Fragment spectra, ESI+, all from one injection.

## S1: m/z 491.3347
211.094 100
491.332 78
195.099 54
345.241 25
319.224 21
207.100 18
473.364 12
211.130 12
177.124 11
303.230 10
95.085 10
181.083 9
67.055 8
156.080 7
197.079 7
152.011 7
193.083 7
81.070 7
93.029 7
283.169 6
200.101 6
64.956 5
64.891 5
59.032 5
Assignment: Tentative composition C27H48NaO6+. Another ion of the same compound would help confirm this. Estimated probability 0.86. Retention time: 8.3 min.
Fragment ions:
- 491.332 = C27H48NaO6+ (precursor)
- 345.241 = C20H34NaO3+
- 319.224 = C18H32NaO3+
- 303.230 = C18H32NaO2+
- 211.130 = C10H20NaO3+
- 211.094 = C9H16NaO4+
- 207.100 = C10H16NaO3+
- 197.079 = C8H14NaO4+
- 195.099 = C9H16NaO3+
- 193.083 = C9H14NaO3+
- 181.083 = C8H14NaO3+
- 177.124 = C10H18NaO+
- 95.085 = C7H11+
- 81.070 = C6H9+
- 67.055 = C5H7+

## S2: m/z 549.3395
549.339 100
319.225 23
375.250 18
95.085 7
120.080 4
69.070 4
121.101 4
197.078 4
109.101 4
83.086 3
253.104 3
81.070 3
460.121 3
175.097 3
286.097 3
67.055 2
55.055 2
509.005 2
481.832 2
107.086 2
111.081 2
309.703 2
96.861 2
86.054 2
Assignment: By mass alone: 120.080 C8H10N+, 111.081 C7H11O+, 109.101 C8H13+, 95.085 C7H11+, 83.086 C6H11+, 81.070 C6H9+, 69.070 C5H9+, 67.055 C5H7+. Often a marker: 120.080 (phenylalanine immonium); isomers are possible. No confident formula. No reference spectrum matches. Retention time: 7.1 min.

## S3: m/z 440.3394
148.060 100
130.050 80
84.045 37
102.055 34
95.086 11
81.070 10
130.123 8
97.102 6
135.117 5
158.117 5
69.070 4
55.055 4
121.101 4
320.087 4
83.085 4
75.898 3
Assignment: By mass alone: 148.060 C5H10NO4+, 130.123 C7H16NO+, 130.050 C5H8NO3+, 102.055 C4H8NO2+, 97.102 C7H13+, 95.086 C7H11+, 84.045 C4H6NO+, 81.070 C6H9+. Often a marker: 84.045 (glutamate or glutamine fragment); isomers are possible. No confident formula. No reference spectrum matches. Retention time: 7.8 min.

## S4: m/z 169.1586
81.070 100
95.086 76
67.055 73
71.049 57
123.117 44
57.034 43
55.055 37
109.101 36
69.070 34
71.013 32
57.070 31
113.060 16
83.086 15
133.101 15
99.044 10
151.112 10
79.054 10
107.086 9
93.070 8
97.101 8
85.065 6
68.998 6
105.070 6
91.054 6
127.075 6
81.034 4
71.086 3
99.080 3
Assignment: C11H21O+; most likely C11H20O as [M+H]+. No structure assigned. Estimated probability 0.85. Retention time: 6.9 min.
Fragment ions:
- 123.117 = C9H15+ (C2H6O lost)
- 109.101 = C8H13+ (C3H8O lost)
- 107.086 = C8H11+ (C3H10O lost)
- 97.101 = C7H13+ (C4H8O lost)
- 95.086 = C7H11+ (C4H10O lost)
- 85.065 = C5H9O+ (C6H12 lost)
- 83.086 = C6H11+ (C5H10O lost)
- 81.070 = C6H9+ (C5H12O lost)
- 79.054 = C6H7+ (C5H14O lost)
- 71.049 = C4H7O+ (C7H14 lost)
- 69.070 = C5H9+
- 67.055 = C5H7+
- 57.070 = C4H9+
- 57.034 = C3H5O+
- 55.055 = C4H7+
Ranked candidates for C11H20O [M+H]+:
- 0.29 2-undecenal, CCCCCCCCC=CC=O
- 0.71 none of these

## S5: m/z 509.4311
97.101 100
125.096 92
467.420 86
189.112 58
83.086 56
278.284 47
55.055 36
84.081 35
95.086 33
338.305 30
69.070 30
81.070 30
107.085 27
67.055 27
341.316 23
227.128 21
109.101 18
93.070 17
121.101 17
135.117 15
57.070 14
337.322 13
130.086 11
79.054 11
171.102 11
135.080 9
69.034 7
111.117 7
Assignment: Tentative composition C30H57N2O4+. Estimated probability 0.86. Retention time: 8.6 min.
Fragment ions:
- 467.420 = C28H55N2O3+ (C2H2O lost)
- 341.316 = C20H41N2O2+
- 338.305 = C21H40NO2+
- 337.322 = C21H41N2O+
- 278.284 = C19H36N+
- 227.128 = C12H19O4+
- 189.112 = C9H17O4+
- 171.102 = C9H15O3+
- 135.080 = C9H11O+
- 130.086 = C6H12NO2+
- 125.096 = C8H13O+
- 111.117 = C8H15+
- 109.101 = C8H13+
- 107.085 = C8H11+
- 97.101 = C7H13+
- 95.086 = C7H11+
- 93.070 = C7H9+
- 84.081 = C5H10N+
- 83.086 = C6H11+
- 81.070 = C6H9+
- 79.054 = C6H7+
- 69.070 = C5H9+
- 69.034 = C4H5O+
- 67.055 = C5H7+
- 57.070 = C4H9+
- 55.055 = C4H7+

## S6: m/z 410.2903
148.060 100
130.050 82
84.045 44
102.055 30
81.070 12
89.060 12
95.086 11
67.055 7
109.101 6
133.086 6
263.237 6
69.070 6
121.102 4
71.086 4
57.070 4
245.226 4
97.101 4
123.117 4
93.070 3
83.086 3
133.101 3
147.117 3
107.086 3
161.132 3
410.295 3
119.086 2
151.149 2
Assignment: C23H40NO5+; most likely C23H39NO5 as [M+H]+. No structure assigned. Likely class: Carboxylic acids and derivatives. Estimated probability 0.97. Retention time: 6.7 min.
Fragment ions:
- 263.237 = C18H31O+
- 245.226 = C18H29+
- 148.060 = C5H10NO4+
- 130.050 = C5H8NO3+
- 109.101 = C8H13+
- 102.055 = C4H8NO2+
- 95.086 = C7H11+
- 84.045 = C4H6NO+
- 81.070 = C6H9+
- 71.086 = C5H11+
- 69.070 = C5H9+
- 67.055 = C5H7+
- 57.070 = C4H9+

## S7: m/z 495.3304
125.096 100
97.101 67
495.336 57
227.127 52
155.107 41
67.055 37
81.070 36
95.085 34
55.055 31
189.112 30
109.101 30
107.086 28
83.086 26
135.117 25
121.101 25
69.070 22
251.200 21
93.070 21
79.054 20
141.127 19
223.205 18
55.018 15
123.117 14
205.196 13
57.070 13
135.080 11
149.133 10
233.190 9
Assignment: By mass alone: 155.107 C9H15O2+, 149.133 C11H17+, 141.127 C9H17O+, 135.080 C9H11O+, 125.096 C8H13O+, 123.117 C9H15+, 109.101 C8H13+, 107.086 C8H11+, 97.101 C7H13+, 95.085 C7H11+, 93.070 C7H9+, 83.086 C6H11+, 81.070 C6H9+, 79.054 C6H7+, 69.070 C5H9+, 67.055 C5H7+, 57.070 C4H9+, 55.055 C4H7+, 55.018 C3H3O+. No confident formula. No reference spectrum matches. Retention time: 6.7 min.

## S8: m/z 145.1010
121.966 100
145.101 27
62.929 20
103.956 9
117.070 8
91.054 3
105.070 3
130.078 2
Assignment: Composition C11H13+; not identified further. May be an in-source fragment. Some main peaks are unassigned, so the spectrum may be mixed. Retention time: 8.7 min.

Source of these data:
Source given for the study: environmental samples
Instrument: Q Exactive
Run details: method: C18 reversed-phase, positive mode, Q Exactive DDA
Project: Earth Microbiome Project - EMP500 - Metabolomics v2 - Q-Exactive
